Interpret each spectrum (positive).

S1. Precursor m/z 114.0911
5–25 %: [43.0536 [C3H7+ (loss of C3H5NO)] / 46.0289 [CH4NO+ (loss of C5H8)] / 55.0176 [C3H3O+ (loss of C3H9N)] / 72.0787 / 86.0947 / 96.0800 [C6H10N+ (loss of H2O)] / 97.0644 [C6H9O+ (loss of NH3)]]
25–60 %: [41.0373 / 44.0129 [CH2NO+ (loss of C5H10)] / 67.0540 [C5H7+ (loss of CH5NO)] / 79.0531 [C6H7+ (loss of H2O + NH3)]]
> 60 %: [55.0539 [C4H7+ (loss of C2H5NO)] / 69.0695 [C5H9+ (loss of CH3NO)] / 114.0906 [precursor]]
What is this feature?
Tentatively Caprolactam, OC1=NCCCCC1 (C6H11NO, [M+H]+). Retention time: 683 s.
Candidates for C6H11NO [M+H]+, with the chance of each: Caprolactam, OC1=NCCCCC1 (0.57); Cyclohexanone oxime, ON=C1CCCCC1 (0.07); none of these (0.36)

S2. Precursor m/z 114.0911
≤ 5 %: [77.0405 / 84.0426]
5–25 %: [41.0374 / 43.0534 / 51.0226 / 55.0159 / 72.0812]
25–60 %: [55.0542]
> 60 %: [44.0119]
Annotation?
Ion formula C6H12NO+; adduct and structure open. Retention time: 691 s.

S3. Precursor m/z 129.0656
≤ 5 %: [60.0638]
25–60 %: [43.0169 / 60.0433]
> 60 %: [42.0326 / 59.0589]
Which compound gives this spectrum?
Ion formula probably C5H9N2O2+. This scan alone may not settle the call. Retention time: 697 s.

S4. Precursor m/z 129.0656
5–25 %: [43.0400 / 59.0600 [C2H7N2+ (loss of C3H2O2)]]
25–60 %: [43.0172 [C2H3O+ (loss of C3H6N2O)]]
> 60 %: [42.0327 [C2H4N+ (loss of C3H5NO2)]]
What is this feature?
Ion formula probably C5H9N2O2+. Retention time: 699 s.
Candidates, with the chance of each: CC(=O)NCC(N)C(=O)O as [M+H-H2O]+ (0.09); N-(2-oxoazetidin-3-yl)acetamide, CC(=O)NC1CNC1=O as [M+H]+ (0.04); none of these (0.87)

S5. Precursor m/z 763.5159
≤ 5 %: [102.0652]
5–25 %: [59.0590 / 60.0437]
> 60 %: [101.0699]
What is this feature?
Fragments with one fitting formula: 101.0699 C4H9N2O+, 60.0437 C2H6NO+. Retention time: 680 s.

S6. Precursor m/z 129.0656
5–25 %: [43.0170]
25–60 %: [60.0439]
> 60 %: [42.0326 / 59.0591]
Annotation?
Ion formula probably C5H9N2O2+. This spectrum alone may not be enough to confirm it. Retention time: 719 s.

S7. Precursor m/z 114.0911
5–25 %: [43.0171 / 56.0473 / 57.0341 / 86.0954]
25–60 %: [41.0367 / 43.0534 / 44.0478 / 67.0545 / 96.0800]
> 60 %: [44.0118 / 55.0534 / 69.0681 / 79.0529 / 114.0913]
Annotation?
[M+H]+ of C6H11NO, probably Caprolactam, OC1=NCCCCC1. Retention time: 693 s.

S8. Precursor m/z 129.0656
≤ 5 %: [44.0133]
5–25 %: [59.0608 [C2H7N2+ (loss of C3H2O2)]]
> 60 %: [42.0328 [C2H4N+ (loss of C3H5NO2)] / 43.0172 [C2H3O+ (loss of C3H6N2O)]]
Best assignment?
Ion formula probably C5H9N2O2+. Retention time: 697 s.
Candidates, with the chance of each: CC(=O)NCC(N)C(=O)O as [M+H-H2O]+ (0.09); N-(2-oxoazetidin-3-yl)acetamide, CC(=O)NC1CNC1=O as [M+H]+ (0.04); none of these (0.87)

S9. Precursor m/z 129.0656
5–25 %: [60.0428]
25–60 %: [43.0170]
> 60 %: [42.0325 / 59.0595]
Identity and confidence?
Ion formula probably C5H9N2O2+. This scan alone may not settle the call. Retention time: 691 s.

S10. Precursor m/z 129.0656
≤ 5 %: [41.0366]
5–25 %: [43.0171 [C2H3O+ (loss of C3H6N2O)] / 46.0281 [CH4NO+ (loss of C4H5NO)] / 60.0437 [C2H6NO+ (loss of C3H3NO)]]
> 60 %: [42.0326 / 59.0594 [C2H7N2+ (loss of C3H2O2)]]
Identity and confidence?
Ion formula C5H9N2O2+; adduct and structure open. Retention time: 715 s.

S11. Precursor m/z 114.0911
5–25 %: [55.0184 [C3H3O+ (loss of C3H9N)]]
25–60 %: [44.0130 [CH2NO+ (loss of C5H10)] / 77.0376 / 80.0499 [C5H6N+ (loss of CH6O)]]
> 60 %: [41.0376 [C3H5+ (loss of C3H7NO)]]
What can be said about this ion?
[M+H]+ of C6H11NO, probably Caprolactam, OC1=NCCCCC1. Retention time: 683 s.
Candidates for C6H11NO [M+H]+, with the chance of each: Caprolactam, OC1=NCCCCC1 (0.75); cyclopentanecarboxamide, NC(=O)C1CCCC1 (0.09); Cyclohexanone oxime, ON=C1CCCCC1 (0.05); none of these (0.11)

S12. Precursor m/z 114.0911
5–25 %: [44.0501 [C2H6N+ (loss of C4H6O)] / 53.0370 / 56.0484 [C3H6N+ (loss of C3H6O)] / 68.0487 [C4H6N+ (loss of C2H6O)] / 71.0484 [C4H7O+ (loss of C2H5N)] / 96.0800 [C6H10N+ (loss of H2O)]]
25–60 %: [41.0373 / 43.0533 [C3H7+ (loss of C3H5NO)] / 44.0114 / 55.0169 [C3H3O+ (loss of C3H9N)] / 55.0539 [C4H7+ (loss of C2H5NO)] / 69.0693 [C5H9+ (loss of CH3NO)]]
> 60 %: [79.0530 / 114.0902 [precursor]]
Annotation?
[M+H]+ of C6H11NO, probably Caprolactam, OC1=NCCCCC1. Class: Lactams. Retention time: 689 s.
Candidates for C6H11NO [M+H]+, with the chance of each: Caprolactam, OC1=NCCCCC1 (0.78); Cyclohexanone oxime, ON=C1CCCCC1 (0.09); none of these (0.13)

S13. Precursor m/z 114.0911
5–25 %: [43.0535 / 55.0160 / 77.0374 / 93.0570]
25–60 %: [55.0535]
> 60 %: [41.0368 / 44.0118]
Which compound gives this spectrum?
Ion formula C6H12NO+; adduct and structure open. Retention time: 693 s.

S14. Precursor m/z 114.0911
5–25 %: [43.0532 [C3H7+ (loss of C3H5NO)] / 44.0483 / 51.0227 [C4H3+ (loss of C2H9NO)] / 53.0371 / 55.0174 [C3H3O+ (loss of C3H9N)] / 55.0542 [C4H7+ (loss of C2H5NO)] / 69.0676 / 79.0525]
> 60 %: [41.0377 [C3H5+ (loss of C3H7NO)] / 44.0122 [CH2NO+ (loss of C5H10)]]
Best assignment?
[M+H]+ of C6H11NO, probably Caprolactam, OC1=NCCCCC1. Class: Lactams. Retention time: 705 s.
Candidates for C6H11NO [M+H]+, with the chance of each: Caprolactam, OC1=NCCCCC1 (0.81); hex-5-enamide, C=CCCCC(N)=O (0.05); none of these (0.14)

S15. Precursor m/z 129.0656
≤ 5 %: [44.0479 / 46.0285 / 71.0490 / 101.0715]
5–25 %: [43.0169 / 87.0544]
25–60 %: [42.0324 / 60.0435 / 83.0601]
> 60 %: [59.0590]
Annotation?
Ion formula C5H9N2O2+; adduct and structure open. Retention time: 691 s.

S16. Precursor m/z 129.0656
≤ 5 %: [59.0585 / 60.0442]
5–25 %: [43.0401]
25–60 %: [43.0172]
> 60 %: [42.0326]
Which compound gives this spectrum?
Ion formula probably C5H9N2O2+. Retention time: 721 s.

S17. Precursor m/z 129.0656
≤ 5 %: [43.0398 / 71.0113 / 83.0601]
25–60 %: [43.0172 [C2H3O+ (loss of C3H6N2O)] / 60.0436 [C2H6NO+ (loss of C3H3NO)]]
> 60 %: [42.0325 / 59.0594 [C2H7N2+ (loss of C3H2O2)]]
Best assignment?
Ion formula C5H9N2O2+; adduct and structure open. Retention time: 709 s.

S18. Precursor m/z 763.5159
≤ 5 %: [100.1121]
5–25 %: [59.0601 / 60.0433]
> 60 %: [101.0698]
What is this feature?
Fragments with one fitting formula: 101.0698 C4H9N2O+, 60.0433 C2H6NO+, 59.0601 C2H7N2+. Retention time: 692 s.

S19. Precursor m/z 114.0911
≤ 5 %: [44.0477 / 69.0386]
5–25 %: [51.0227 [C4H3+ (loss of C2H9NO)] / 55.0172 [C3H3O+ (loss of C3H9N)]]
25–60 %: [53.0388 [C4H5+ (loss of C2H7NO)] / 55.0540 [C4H7+ (loss of C2H5NO)]]
> 60 %: [41.0379 [C3H5+ (loss of C3H7NO)] / 44.0117]
Best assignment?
Ion formula C6H12NO+; adduct and structure open. Class: Lactams. Retention time: 703 s.

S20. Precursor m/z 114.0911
≤ 5 %: [44.0411 / 53.0371]
5–25 %: [51.0228 [C4H3+ (loss of C2H9NO)] / 55.0174 [C3H3O+ (loss of C3H9N)] / 80.0496 [C5H6N+ (loss of CH6O)]]
25–60 %: [41.0377 [C3H5+ (loss of C3H7NO)] / 55.0534 [C4H7+ (loss of C2H5NO)] / 77.0376]
> 60 %: [44.0120 [CH2NO+ (loss of C5H10)]]
Identity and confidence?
[M+H]+ of C6H11NO, probably Caprolactam, OC1=NCCCCC1. Class: Lactams. Retention time: 717 s.
Candidates for C6H11NO [M+H]+, with the chance of each: Caprolactam, OC1=NCCCCC1 (0.83); hex-5-enamide, C=CCCCC(N)=O (0.05); none of these (0.12)

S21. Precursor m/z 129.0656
≤ 5 %: [59.0612]
5–25 %: [43.0401]
25–60 %: [43.0173 [C2H3O+ (loss of C3H6N2O)]]
> 60 %: [42.0332 [C2H4N+ (loss of C3H5NO2)]]
Annotation?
Ion formula probably C5H9N2O2+. Retention time: 693 s.
Candidates, with the chance of each: CC(=O)NCC(N)C(=O)O as [M+H-H2O]+ (0.09); N-(2-oxoazetidin-3-yl)acetamide, CC(=O)NC1CNC1=O as [M+H]+ (0.04); none of these (0.87)

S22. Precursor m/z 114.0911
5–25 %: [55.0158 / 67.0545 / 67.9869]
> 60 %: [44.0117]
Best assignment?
Ion formula C6H12NO+; adduct and structure open. This scan alone may not settle the call. Retention time: 681 s.

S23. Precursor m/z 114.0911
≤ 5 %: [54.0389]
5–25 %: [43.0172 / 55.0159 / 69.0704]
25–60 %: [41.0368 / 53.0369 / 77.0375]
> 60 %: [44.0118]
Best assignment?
Ion formula C6H12NO+; adduct and structure open. Retention time: 697 s.

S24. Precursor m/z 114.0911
5–25 %: [72.0785 / 77.0374]
25–60 %: [41.0382 [C3H5+ (loss of C3H7NO)] / 43.0534 [C3H7+ (loss of C3H5NO)] / 53.0369]
> 60 %: [44.0121 [CH2NO+ (loss of C5H10)]]
Which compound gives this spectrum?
[M+H]+ of C6H11NO, probably Caprolactam, OC1=NCCCCC1. Class: Lactams. Retention time: 689 s.
Candidates for C6H11NO [M+H]+, with the chance of each: Caprolactam, OC1=NCCCCC1 (0.81); hex-5-enamide, C=CCCCC(N)=O (0.05); none of these (0.14)

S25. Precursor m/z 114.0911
5–25 %: [42.0323 / 43.0534 [C3H7+ (loss of C3H5NO)] / 55.0535 [C4H7+ (loss of C2H5NO)] / 67.0518 / 72.0432 [C3H6NO+ (loss of C3H6)] / 72.0786 / 84.0801 [C5H10N+ (loss of CH2O)] / 96.0800 [C6H10N+ (loss of H2O)]]
25–60 %: [41.0373 / 44.0123 [CH2NO+ (loss of C5H10)] / 55.0179 [C3H3O+ (loss of C3H9N)] / 69.0681 / 79.0530 [C6H7+ (loss of H2O + NH3)]]
> 60 %: [114.0903 [precursor]]
Annotation?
[M+H]+ of C6H11NO, probably Caprolactam, OC1=NCCCCC1. Class: Lactams. Retention time: 704 s.
Candidates for C6H11NO [M+H]+, with the chance of each: Caprolactam, OC1=NCCCCC1 (0.78); Cyclohexanone oxime, ON=C1CCCCC1 (0.09); none of these (0.13)

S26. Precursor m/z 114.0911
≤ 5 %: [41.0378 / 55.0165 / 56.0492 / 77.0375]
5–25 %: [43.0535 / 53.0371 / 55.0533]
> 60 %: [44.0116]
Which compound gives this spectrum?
Ion formula C6H12NO+; adduct and structure open. Retention time: 721 s.

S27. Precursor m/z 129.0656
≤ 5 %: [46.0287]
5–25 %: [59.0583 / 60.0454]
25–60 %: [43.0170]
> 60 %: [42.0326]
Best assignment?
Ion formula probably C5H9N2O2+. Retention time: 691 s.

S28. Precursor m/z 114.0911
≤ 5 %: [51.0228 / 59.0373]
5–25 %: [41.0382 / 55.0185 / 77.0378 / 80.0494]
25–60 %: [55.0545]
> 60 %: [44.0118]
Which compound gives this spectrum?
[M+H]+ of C6H11NO, probably Caprolactam, OC1=NCCCCC1. Retention time: 699 s.

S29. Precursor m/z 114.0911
≤ 5 %: [43.0165]
5–25 %: [53.0370 / 58.0635 / 67.0546 [C5H7+ (loss of CH5NO)] / 81.0574]
25–60 %: [43.0535 [C3H7+ (loss of C3H5NO)] / 44.0480 / 55.0543 [C4H7+ (loss of C2H5NO)]]
> 60 %: [41.0377 [C3H5+ (loss of C3H7NO)] / 44.0122 [CH2NO+ (loss of C5H10)]]
Best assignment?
[M+H]+ of C6H11NO, probably Caprolactam, OC1=NCCCCC1. Class: Lactams. Retention time: 709 s.
Candidates for C6H11NO [M+H]+, with the chance of each: Caprolactam, OC1=NCCCCC1 (0.80); hex-5-enamide, C=CCCCC(N)=O (0.05); none of these (0.15)

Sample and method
Species: Penicillium atrosanguineum
MS platform: 6545 Q-TOF LC/MS
Preparation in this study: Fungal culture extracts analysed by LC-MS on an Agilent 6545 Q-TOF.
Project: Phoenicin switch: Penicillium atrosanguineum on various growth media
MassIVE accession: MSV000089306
